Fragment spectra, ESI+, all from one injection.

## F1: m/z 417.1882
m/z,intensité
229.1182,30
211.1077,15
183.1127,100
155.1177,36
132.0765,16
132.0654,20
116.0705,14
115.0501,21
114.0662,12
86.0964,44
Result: By mass alone: 155.1177 C8H15N2O+, 132.0654 C5H10NO3+, 116.0705 C5H10NO2+, 115.0501 C4H7N2O2+, 114.0662 C4H8N3O+, 86.0964 C5H12N+. Ranked ion formulas (unconfirmed): C19H25N6O5+, score 0.14. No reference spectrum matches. RT = 0.9 min

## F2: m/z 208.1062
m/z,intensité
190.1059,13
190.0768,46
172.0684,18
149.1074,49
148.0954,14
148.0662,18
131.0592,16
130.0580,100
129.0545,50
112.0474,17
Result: By mass alone: 149.1074 C9H13N2+, 129.0545 C6H9O3+. No formula scored well. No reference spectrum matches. RT = 0.9 min

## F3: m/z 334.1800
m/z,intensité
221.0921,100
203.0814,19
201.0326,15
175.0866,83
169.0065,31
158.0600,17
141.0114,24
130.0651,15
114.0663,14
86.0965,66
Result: By mass alone: 130.0651 C9H8N+, 114.0663 C4H8N3O+, 86.0965 C5H12N+. No formula scored well. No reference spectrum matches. RT = 0.9 min

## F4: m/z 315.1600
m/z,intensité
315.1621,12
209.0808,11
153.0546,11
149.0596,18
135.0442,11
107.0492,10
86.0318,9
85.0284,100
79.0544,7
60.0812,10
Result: By mass alone: 153.0546 C8H9O3+, 107.0492 C7H7O+, 85.0284 C4H5O2+, 79.0544 C6H7+, 60.0812 C3H10N+. No formula scored well. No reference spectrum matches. RT = 1.0 min

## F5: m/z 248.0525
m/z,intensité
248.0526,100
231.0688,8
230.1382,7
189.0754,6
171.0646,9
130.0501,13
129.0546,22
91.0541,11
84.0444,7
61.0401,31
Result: Best ion formula, uncertain: C10H11NNaO5+. Another ion of the same compound would help confirm this. Confidence 0.69. RT = 1.0 min.
Peak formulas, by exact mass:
  84.0444 = C4H6NO+
  91.0541 = C7H7+
  129.0546 = C6H9O3+
  130.0501 = C5H8NO3+
  171.0646 = C8H11O4+
  248.0526 = C10H11NNaO5+ precursor

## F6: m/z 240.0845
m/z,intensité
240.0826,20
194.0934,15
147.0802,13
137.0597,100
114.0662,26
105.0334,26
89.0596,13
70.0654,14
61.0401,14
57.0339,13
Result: Best ion formula, uncertain: C9H15NNaO5+. Another ion of the same compound would help confirm this. Confidence 0.64. RT = 1.0 min.
Peak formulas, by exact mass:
  57.0339 = C3H5O+
  70.0654 = C4H8N+
  89.0596 = C4H9O2+
  105.0334 = C7H5O+
  137.0597 = C8H9O2+
  240.0826 = C9H15NNaO5+ precursor

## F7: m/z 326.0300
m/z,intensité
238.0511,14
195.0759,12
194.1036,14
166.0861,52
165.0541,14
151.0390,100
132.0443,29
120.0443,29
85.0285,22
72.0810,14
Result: By mass alone: 85.0285 C4H5O2+, 72.0810 C4H10N+. Ranked ion formulas (unconfirmed): C11H13NNaO7S+, score 0.28. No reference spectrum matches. RT = 1.1 min

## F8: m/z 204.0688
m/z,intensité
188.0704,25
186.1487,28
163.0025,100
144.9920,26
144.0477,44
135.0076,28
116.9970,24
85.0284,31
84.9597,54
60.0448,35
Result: Best ion formula, uncertain: C8H14NO3S+. This spectrum alone may not be enough to confirm it. Much of the strong signal is not assigned to this ion. RT = 1.1 min

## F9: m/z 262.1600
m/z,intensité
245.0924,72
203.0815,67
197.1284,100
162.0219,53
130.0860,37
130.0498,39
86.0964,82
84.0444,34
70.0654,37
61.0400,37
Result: By mass alone: 130.0860 C6H12NO2+, 86.0964 C5H12N+, 84.0444 C4H6NO+, 70.0654 C4H8N+. No formula scored well. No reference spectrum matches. RT = 1.1 min

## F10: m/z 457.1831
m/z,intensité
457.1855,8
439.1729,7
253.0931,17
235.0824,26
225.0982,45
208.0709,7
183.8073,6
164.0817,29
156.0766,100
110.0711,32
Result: Tentatively NC(CC(=O)O)C(=O)NC(Cc1cnc[nH]1)C(=O)NC(Cc1c[nH]c2ccccc12)C(=O)O or a related isomer (C21H24N6O6, [M+H]+). Confidence 0.52. RT = 1.2 min.
Candidates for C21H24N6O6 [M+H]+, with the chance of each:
  NC(CC(=O)O)C(=O)NC(Cc1cnc[nH]1)C(=O)NC(Cc1c[nH]c2ccccc12)C(=O)O, p=0.36
  NC(Cc1c[nH]c2ccccc12)C(=O)NC(CC(=O)O)C(=O)NC(Cc1cnc[nH]1)C(=O)O, p=0.03
  none of these, p=0.61
Peak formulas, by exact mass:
  110.0711 = C5H8N3+
  156.0766 = C6H10N3O2+
  164.0817 = C8H10N3O+
  208.0709 = C9H10N3O3+
  225.0982 = C9H13N4O3+
  235.0824 = C10H11N4O3+
  253.0931 = C10H13N4O4+
  439.1729 = C21H23N6O5+
  457.1855 = C21H25N6O6+ precursor

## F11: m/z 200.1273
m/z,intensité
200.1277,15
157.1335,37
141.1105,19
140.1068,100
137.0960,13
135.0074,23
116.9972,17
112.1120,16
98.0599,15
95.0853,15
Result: Best ion formula, uncertain: C10H18NO3+. Confidence 0.83. RT = 1.2 min.
Peak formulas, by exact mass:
  95.0853 = C7H11+
  98.0599 = C5H8NO+
  112.1120 = C7H14N+
  137.0960 = C9H13O+
  140.1068 = C8H14NO+
  200.1277 = C10H18NO3+ precursor

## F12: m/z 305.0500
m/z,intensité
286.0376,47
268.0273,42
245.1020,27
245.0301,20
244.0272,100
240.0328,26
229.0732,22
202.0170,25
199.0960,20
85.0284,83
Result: By mass alone: 85.0284 C4H5O2+. No formula scored well. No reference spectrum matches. RT = 1.3 min

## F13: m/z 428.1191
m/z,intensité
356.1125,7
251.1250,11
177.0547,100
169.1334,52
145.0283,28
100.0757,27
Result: Ion C18H22NO11+, likely [M+H]+ of C18H21NO11; structure open. Class: Carboxylic acids and derivatives. Confidence 0.85. RT = 1.3 min.
Peak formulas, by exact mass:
  100.0757 = C5H10NO+
  145.0283 = C9H5O2+
  177.0547 = C10H9O3+

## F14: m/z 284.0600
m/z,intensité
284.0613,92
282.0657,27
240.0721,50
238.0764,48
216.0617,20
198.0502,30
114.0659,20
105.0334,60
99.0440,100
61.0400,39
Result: By mass alone: 99.0440 C5H7O2+. No formula scored well. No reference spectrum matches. RT = 1.4 min

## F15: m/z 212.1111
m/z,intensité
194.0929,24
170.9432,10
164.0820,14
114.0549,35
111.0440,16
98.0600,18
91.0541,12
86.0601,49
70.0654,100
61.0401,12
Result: Best ion formula, uncertain: C10H15N2O3+. Class: Carboxylic acids and derivatives. What was isolated is the M+1 isotope of that ion. Confidence 0.87. RT = 1.5 min

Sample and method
Source: Homo sapiens
Mass spectrometer: Q Exactive
Preparation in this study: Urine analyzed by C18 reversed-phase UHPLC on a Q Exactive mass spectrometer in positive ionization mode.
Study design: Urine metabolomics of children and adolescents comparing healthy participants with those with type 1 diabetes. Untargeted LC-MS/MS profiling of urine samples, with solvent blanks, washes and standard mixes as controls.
Material: urine
Clinical group: type 1 diabetes
Method: C18 RP-UHPLC positive mode, Q Exactive
Title: SEED Grants - - Urine
